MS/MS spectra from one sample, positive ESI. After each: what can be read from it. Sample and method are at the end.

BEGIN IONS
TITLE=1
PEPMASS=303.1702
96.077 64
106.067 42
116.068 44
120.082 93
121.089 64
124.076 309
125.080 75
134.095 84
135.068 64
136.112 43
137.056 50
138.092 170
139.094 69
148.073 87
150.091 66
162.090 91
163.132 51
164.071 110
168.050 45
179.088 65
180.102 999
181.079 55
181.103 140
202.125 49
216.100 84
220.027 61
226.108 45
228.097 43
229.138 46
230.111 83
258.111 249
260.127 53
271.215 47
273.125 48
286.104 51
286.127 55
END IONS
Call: Likely formula C17H22N2O3 ([M+H]+, ion C17H23N2O3+). This scan alone may not settle the call. (p = 0.76). Retention 289 s.
Fragment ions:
  106.067 C7H8N+
  120.082 C8H10N+
  124.076 C7H10NO+
  136.112 C9H14N+
  138.092 C8H12NO+
  150.091 C9H12NO+
  162.090 C10H12NO+
  164.071 C9H10NO2+
  179.088 C14H11+
  180.102 C10H14NO2+
  216.100 C13H14NO2+ (loss of C4H9NO)
  258.111 C15H16NO3+ (loss of C2H7N)
  260.127 C15H18NO3+ (loss of C2H5N)
  273.125 C15H17N2O3+ (loss of C2H6)

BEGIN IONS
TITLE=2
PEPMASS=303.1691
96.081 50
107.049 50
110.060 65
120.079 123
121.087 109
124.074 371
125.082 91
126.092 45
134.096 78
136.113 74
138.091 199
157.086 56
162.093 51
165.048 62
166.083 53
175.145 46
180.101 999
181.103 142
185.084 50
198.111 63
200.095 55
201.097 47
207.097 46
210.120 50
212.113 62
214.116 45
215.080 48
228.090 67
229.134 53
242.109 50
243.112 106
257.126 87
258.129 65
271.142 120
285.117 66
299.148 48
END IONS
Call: Likely formula C17H22N2O3 ([M+H]+, ion C17H23N2O3+). This scan alone may not settle the call. (p = 0.72). Retention 297 s.
Fragment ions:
  96.081 C6H10N+
  107.049 C7H7O+
  110.060 C6H8NO+
  120.079 C8H10N+
  121.087 C5H13O3+
  124.074 C7H10NO+
  126.092 C7H12NO+
  134.096 C9H12N+
  136.113 C9H14N+
  138.091 C8H12NO+
  157.086 C8H13O3+
  162.093 C10H12NO+
  180.101 C10H14NO2+
  198.111 C10H16NO3+
  215.080 C12H11N2O2+ (loss of C5H12O)
  229.134 C14H17N2O+ (loss of C3H6O2)
  243.112 C14H15N2O2+ (loss of C3H8O)
  257.126 C15H17N2O2+ (loss of C2H6O)
  271.142 C16H19N2O2+ (loss of CH4O)

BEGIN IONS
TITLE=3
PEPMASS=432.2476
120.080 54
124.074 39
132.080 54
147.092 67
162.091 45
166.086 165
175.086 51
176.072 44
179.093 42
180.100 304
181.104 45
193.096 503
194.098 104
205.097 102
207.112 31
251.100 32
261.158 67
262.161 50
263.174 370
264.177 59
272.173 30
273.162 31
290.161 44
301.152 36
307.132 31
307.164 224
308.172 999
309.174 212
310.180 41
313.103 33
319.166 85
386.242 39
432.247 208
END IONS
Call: Not annotated. Retention 298 s.

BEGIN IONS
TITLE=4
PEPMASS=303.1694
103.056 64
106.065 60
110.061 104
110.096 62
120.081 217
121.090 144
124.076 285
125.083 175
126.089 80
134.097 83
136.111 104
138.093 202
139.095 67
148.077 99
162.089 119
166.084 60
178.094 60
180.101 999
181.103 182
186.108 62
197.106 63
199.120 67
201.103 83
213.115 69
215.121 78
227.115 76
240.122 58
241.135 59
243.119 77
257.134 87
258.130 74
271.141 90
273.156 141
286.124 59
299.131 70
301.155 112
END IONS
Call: Best ion formula, uncertain: C17H23N2O3+. This scan alone may not settle the call. (p = 0.70). Retention 299 s.
Fragment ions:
  106.065 C7H8N+
  110.061 C6H8NO+
  110.096 C7H12N+
  120.081 C8H10N+
  124.076 C7H10NO+
  134.097 C9H12N+
  136.111 C9H14N+
  138.093 C8H12NO+
  148.077 C9H10NO+
  180.101 C10H14NO2+
  197.106 C13H13N2+
  201.103 C12H13N2O+
  241.135 C15H17N2O+ (loss of C2H6O2)
  271.141 C16H19N2O2+ (loss of CH4O)

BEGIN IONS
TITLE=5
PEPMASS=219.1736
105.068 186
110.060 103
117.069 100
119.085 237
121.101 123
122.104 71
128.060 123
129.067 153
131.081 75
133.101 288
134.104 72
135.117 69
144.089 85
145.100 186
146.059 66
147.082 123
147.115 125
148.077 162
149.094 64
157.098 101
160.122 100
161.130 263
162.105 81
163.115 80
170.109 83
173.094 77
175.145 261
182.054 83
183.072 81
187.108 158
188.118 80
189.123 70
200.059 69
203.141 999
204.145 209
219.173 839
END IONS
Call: [M+H-H2O]+ of C15H24O2; best candidate, uncertain: 3,5-Di-tert-butyl-4-hydroxybenzyl alcohol, CC(C)(C)c1cc(CO)cc(C(C)(C)C)c1O. Likely class: Benzene and substituted derivatives. This scan alone may not settle the call. (p = 0.61). Retention 299 s.
Fragment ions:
  105.068 C8H9+
  117.069 C9H9+
  119.085 C9H11+
  121.101 C9H13+ (loss of C6H10O)
  133.101 C10H13+ (loss of C5H10O)
  135.117 C10H15+ (loss of C5H8O)
  145.100 C11H13+ (loss of C4H10O)
  147.082 C10H11O+ (loss of C5H12)
  203.141 C14H19O+ (loss of CH4)
  219.173 C15H23O+ precursor
Possible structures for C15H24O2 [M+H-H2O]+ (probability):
  61% 3,5-Di-tert-butyl-4-hydroxybenzyl alcohol, CC(C)(C)c1cc(CO)cc(C(C)(C)C)c1O
  3% 2,6-di-tert-butyl-4-methoxyphenol, COc1cc(C(C)(C)C)c(O)c(C(C)(C)C)c1
  36% none of these

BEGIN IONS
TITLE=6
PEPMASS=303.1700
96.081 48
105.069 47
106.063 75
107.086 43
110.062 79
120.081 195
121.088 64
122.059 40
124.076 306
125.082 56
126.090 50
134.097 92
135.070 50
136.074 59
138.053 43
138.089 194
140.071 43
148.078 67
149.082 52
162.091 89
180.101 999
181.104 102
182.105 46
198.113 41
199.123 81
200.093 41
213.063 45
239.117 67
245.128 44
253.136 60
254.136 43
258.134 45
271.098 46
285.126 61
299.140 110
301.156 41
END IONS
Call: Best ion formula, uncertain: C17H23N2O3+. This scan alone may not settle the call. (p = 0.76). Retention 300 s.
Fragment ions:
  96.081 C6H10N+
  105.069 C8H9+
  107.086 C8H11+
  110.062 C6H8NO+
  120.081 C8H10N+
  122.059 C7H8NO+
  124.076 C7H10NO+
  126.090 C7H12NO+
  134.097 C9H12N+
  136.074 C8H10NO+
  138.053 C7H8NO2+
  140.071 C7H10NO2+
  162.091 C10H12NO+
  180.101 C10H14NO2+
  198.113 C10H16NO3+
  199.123 C13H15N2+
  239.117 C15H15N2O+ (loss of C2H8O2)
  245.128 C14H17N2O2+ (loss of C3H6O)
  253.136 C16H17N2O+ (loss of CH6O2)

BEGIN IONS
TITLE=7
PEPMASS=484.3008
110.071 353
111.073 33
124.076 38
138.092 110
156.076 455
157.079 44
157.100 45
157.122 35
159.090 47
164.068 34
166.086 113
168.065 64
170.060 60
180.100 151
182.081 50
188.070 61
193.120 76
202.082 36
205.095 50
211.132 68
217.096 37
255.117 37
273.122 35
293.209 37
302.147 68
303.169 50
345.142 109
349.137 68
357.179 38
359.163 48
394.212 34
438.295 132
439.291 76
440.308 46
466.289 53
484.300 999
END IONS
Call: Mass differences fit H2O to 466.289, CO2 to 440.308, CH2O2 to 438.295. Tentative formulas, best first: C24H42N3O7+, score 0.25. Retention 303 s.

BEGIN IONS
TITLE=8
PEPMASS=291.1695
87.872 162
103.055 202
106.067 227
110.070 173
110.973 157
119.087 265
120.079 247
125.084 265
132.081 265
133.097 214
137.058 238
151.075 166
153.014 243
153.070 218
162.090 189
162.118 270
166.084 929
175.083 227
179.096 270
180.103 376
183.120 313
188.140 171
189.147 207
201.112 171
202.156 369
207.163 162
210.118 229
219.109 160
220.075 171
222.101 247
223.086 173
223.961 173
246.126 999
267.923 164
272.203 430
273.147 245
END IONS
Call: Best ion formula, uncertain: C16H23N2O3+. This scan alone may not settle the call. Retention 311 s.

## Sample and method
The study covers: Homo sapiens, Rattus norvegicus
Acquired on: maXis
Preparation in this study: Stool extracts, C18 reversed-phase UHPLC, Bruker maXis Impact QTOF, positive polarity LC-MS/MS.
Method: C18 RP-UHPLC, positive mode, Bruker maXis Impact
Material: stool
Title: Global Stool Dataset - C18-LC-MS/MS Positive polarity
Keywords: Stool
